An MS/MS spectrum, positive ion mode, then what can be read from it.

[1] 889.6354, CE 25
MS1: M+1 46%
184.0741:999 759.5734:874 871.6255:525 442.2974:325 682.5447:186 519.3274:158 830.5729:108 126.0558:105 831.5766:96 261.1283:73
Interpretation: Precursor loses H2O to 871.6255. Low-mass fragments fit 126.0558 C6H8NO2+. RT 474 s.

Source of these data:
Instrument: Thermo Q Exactive Plus Orbitrap
Study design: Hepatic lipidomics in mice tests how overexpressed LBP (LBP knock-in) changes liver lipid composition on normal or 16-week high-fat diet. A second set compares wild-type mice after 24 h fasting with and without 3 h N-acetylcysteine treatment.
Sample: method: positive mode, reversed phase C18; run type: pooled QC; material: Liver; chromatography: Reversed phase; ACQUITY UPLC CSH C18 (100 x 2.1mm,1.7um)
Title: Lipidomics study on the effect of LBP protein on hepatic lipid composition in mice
